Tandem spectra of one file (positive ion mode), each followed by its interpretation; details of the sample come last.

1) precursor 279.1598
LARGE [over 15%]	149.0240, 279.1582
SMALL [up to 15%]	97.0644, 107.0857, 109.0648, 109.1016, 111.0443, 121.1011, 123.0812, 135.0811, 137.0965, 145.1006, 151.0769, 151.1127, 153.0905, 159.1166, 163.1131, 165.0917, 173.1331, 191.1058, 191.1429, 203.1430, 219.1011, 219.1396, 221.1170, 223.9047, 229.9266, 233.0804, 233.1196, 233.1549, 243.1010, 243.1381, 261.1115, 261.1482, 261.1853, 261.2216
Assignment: Ion C16H23O4+, likely [M+H]+ of C16H22O4; structure open. It comes off at 0.1 min.
Assigned peaks: 97.0644 C6H9O+ loss of C10H14O3 | 107.0857 C8H11+ loss of C8H12O4 | 109.0648 C7H9O+ loss of C9H14O3 | 109.1016 C8H13+ loss of C8H10O4 | 111.0443 C6H7O2+ loss of C10H16O2 | 121.1011 C9H13+ loss of C7H10O4 | 123.0812 C8H11O+ loss of C8H12O3 | 135.0811 C9H11O+ loss of C7H12O3 | 137.0965 C9H13O+ loss of C7H10O3 | 149.0240 C8H5O3+ loss of C8H18O | 151.0769 C9H11O2+ loss of C7H12O2 | 151.1127 C10H15O+ loss of C6H8O3 | 159.1166 C12H15+ loss of C4H8O4 | 163.1131 C11H15O+ loss of C5H8O3 | 165.0917 C10H13O2+ loss of C6H10O2 | 173.1331 C13H17+ loss of C3H6O4 | 191.1429 C13H19O+ loss of C3H4O3 | 203.1430 C14H19O+ loss of C2H4O3 | 219.1396 C14H19O2+ loss of C2H4O2 | 233.1549 C15H21O2+ loss of CH2O2 | 243.1381 C16H19O2+ loss of 2 H2O | 279.1582 precursor
Chance of each structure for C16H22O4 [M+H]+: Dibutyl phthalate, CCCCOC(=O)c1ccccc1C(=O)OCCCC: 14% | something else: 86%

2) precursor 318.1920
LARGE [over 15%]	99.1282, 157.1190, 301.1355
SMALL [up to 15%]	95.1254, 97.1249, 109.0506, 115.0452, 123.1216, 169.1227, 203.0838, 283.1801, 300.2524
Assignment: The ion is C15H28NO6+. This scan alone may not settle the call. Some main peaks are unassigned, so the spectrum may be mixed. It comes off at 0.5 min.

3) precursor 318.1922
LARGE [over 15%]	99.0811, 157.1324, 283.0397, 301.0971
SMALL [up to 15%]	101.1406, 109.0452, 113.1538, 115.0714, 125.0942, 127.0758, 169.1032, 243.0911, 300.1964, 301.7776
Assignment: The ion is C15H28NO6+. This scan alone may not settle the call. Some main peaks are unassigned, so the spectrum may be mixed. It comes off at 1.1 min.

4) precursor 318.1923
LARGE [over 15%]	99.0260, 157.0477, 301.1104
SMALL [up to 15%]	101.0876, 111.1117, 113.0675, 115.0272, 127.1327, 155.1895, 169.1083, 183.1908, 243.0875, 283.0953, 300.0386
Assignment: The ion is C15H28NO6+. This scan alone may not settle the call. Some main peaks are unassigned, so the spectrum may be mixed. It comes off at 0.1 min.

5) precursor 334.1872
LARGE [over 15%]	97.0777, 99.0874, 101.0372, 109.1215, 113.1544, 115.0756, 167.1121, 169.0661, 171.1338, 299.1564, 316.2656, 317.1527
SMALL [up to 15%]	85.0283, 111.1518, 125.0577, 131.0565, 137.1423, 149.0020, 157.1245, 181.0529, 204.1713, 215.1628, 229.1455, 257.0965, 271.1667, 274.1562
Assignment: By mass alone: 115.0756 C6H11O2+, 85.0283 C4H5O2+. It comes off at 1.3 min.

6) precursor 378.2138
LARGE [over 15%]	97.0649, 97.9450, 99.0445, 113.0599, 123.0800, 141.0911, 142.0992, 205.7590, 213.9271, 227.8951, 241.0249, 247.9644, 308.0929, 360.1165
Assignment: Ion formula probably C17H32NO8+. This scan alone may not settle the call. It comes off at 0.8 min.
Assigned peaks: 97.0649 C6H9O+ | 99.0445 C5H7O2+ | 113.0599 C6H9O2+ | 123.0800 C8H11O+ | 141.0911 C8H13O2+

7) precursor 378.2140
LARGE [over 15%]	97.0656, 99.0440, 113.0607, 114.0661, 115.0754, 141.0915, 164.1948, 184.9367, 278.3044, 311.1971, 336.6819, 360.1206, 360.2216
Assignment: Ion formula probably C17H32NO8+. This scan alone may not settle the call. It comes off at 1.3 min.

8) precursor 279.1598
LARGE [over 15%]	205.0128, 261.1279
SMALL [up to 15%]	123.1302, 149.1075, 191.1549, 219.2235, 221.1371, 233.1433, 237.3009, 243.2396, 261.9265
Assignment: The ion is C16H23O4+. This scan alone may not settle the call. Some main peaks are unassigned, so the spectrum may be mixed. It comes off at 0.8 min.

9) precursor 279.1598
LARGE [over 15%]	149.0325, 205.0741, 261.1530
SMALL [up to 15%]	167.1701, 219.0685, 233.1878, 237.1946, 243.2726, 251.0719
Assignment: Ion formula probably C16H23O4+. Some main peaks are unassigned, so the spectrum may be mixed. It comes off at 1.2 min.

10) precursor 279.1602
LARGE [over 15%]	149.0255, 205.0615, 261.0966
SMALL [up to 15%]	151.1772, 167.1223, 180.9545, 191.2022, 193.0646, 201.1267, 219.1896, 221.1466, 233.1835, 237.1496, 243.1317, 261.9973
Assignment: The ion is C16H23O4+. This scan alone may not settle the call. Some main peaks are unassigned, so the spectrum may be mixed. It comes off at 0.4 min.

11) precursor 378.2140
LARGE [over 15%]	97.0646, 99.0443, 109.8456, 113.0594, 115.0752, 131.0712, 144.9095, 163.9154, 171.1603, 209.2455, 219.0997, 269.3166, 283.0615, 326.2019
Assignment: Ion formula probably C17H32NO8+. This spectrum alone may not be enough to confirm it. It comes off at 1.1 min.

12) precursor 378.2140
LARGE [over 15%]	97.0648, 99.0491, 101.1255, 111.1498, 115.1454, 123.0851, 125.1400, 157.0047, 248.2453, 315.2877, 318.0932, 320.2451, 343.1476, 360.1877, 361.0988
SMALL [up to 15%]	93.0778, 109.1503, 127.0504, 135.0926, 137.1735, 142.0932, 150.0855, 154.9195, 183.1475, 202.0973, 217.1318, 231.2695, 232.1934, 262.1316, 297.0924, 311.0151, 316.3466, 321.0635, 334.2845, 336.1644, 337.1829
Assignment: Ion formula probably C17H32NO8+. This scan alone may not settle the call. Some main peaks are unassigned, so the spectrum may be mixed. It comes off at 1.3 min.

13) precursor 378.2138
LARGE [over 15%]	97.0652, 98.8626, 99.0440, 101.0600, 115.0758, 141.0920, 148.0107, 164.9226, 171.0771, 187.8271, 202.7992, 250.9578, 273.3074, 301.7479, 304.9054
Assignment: Ion formula probably C17H32NO8+. This spectrum alone may not be enough to confirm it. It comes off at 0.1 min.

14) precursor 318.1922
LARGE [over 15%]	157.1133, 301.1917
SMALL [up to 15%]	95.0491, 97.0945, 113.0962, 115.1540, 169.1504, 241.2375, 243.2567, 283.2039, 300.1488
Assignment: The ion is C15H28NO6+. This scan alone may not settle the call. Some main peaks are unassigned, so the spectrum may be mixed. It comes off at 0.9 min.

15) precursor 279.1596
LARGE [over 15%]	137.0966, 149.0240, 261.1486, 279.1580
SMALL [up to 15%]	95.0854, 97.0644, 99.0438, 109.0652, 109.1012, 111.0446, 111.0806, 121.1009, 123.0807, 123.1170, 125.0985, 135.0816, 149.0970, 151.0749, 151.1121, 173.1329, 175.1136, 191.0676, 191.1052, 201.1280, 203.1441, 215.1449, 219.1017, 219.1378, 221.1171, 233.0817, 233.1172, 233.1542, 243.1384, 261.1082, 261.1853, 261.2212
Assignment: Ion C16H23O4+, likely [M+H]+ of C16H22O4; structure open. It comes off at 1.0 min.
Assigned peaks: 95.0854 C7H11+ loss of C9H12O4 | 97.0644 C6H9O+ loss of C10H14O3 | 99.0438 C5H7O2+ loss of C11H16O2 | 109.0652 C7H9O+ loss of C9H14O3 | 109.1012 C8H13+ loss of C8H10O4 | 111.0446 C6H7O2+ loss of C10H16O2 | 111.0806 C7H11O+ loss of C9H12O3 | 121.1009 C9H13+ loss of C7H10O4 | 123.0807 C8H11O+ loss of C8H12O3 | 123.1170 C9H15+ loss of C7H8O4 | 135.0816 C9H11O+ loss of C7H12O3 | 137.0966 C9H13O+ loss of C7H10O3 | 149.0240 C8H5O3+ loss of C8H18O | 149.0970 C10H13O+ loss of C6H10O3 | 151.0749 C9H11O2+ loss of C7H12O2 | 151.1121 C10H15O+ loss of C6H8O3 | 173.1329 C13H17+ loss of C3H6O4 | 201.1280 C14H17O+ loss of C2H6O3 | 203.1441 C14H19O+ loss of C2H4O3 | 219.1017 C13H15O3+ loss of C3H8O | 219.1378 C14H19O2+ loss of C2H4O2 | 221.1171 C13H17O3+ loss of C3H6O | 233.1172 C14H17O3+ loss of C2H6O | 233.1542 C15H21O2+ loss of CH2O2 | 243.1384 C16H19O2+ loss of 2 H2O | 261.1486 C16H21O3+ loss of H2O | 279.1580 precursor

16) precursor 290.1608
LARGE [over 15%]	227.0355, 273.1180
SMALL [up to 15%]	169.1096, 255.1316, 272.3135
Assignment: The ion is C13H24NO6+. This scan alone may not settle the call. It comes off at 0.6 min.

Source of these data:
Acquired on: LTQ Velos ETD
Run type: pooled QC
Method: LC-MS/MS lipidomics, positive mode
Study: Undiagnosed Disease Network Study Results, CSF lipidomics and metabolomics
